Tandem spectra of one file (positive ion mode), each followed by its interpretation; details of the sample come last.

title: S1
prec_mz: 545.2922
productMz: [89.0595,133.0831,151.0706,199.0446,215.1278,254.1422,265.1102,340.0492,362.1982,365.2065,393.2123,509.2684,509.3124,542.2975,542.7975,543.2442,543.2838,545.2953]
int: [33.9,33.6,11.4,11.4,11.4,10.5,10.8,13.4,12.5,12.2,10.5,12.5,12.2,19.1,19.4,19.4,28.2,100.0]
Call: Mass differences fit HCl to 509.3124, 2 H2O to 509.2684. Low-mass fragments fit 89.0595 C4H9O2+. Commonly read as 89.0595 (polyethylene glycol unit), though other structures fit. No formula scored well. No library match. Observed at 4.1 min.

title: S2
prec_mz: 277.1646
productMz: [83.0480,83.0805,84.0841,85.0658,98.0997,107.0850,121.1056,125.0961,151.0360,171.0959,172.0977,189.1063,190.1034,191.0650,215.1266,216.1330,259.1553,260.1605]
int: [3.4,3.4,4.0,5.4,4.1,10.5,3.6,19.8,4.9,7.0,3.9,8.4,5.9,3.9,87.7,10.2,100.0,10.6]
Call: Best ion formula, uncertain: C13H25O6+. Observed at 3.2 min.

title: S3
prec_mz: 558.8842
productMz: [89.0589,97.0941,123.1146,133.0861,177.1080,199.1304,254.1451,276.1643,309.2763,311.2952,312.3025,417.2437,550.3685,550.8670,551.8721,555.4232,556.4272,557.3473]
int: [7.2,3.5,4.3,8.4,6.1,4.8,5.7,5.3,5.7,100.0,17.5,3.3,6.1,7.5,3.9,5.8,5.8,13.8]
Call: Low-mass fragments fit 133.0861 C6H13O3+, 89.0589 C4H9O2+. No formula scored well. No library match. Observed at 7.7 min.

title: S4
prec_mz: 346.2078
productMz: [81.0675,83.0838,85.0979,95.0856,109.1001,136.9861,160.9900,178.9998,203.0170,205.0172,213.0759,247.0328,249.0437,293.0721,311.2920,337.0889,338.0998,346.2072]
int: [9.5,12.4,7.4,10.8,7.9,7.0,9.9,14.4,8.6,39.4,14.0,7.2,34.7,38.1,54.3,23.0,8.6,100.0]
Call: Low-mass fragments fit 109.1001 C8H13+, 95.0856 C7H11+. No formula scored well. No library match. Observed at 7.9 min.

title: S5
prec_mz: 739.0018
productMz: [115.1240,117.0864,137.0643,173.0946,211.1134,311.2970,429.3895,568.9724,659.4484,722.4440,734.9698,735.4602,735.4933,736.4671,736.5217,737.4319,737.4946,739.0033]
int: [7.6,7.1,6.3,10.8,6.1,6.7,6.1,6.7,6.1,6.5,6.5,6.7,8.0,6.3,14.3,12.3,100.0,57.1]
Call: No formula scored well. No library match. Observed at 9.4 min.

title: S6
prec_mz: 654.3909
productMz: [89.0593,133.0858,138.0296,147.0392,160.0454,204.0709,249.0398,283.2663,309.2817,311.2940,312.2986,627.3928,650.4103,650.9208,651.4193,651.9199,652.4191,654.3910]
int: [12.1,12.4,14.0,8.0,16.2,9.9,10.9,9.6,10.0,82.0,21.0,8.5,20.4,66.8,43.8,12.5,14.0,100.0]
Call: Low-mass fragments fit 133.0858 C6H13O3+, 89.0593 C4H9O2+. Commonly read as 133.0858 (polyethylene glycol unit), though other structures fit. No formula scored well. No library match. Observed at 7.7 min.

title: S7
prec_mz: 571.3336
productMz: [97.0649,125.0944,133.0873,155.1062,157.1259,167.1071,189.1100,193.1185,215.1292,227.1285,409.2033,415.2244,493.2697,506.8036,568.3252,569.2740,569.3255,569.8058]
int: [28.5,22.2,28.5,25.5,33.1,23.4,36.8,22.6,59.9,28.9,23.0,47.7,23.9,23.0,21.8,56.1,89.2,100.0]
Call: Low-mass fragments fit 155.1062 C9H15O2+, 97.0649 C6H9O+. No formula scored well. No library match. Observed at 4.5 min.
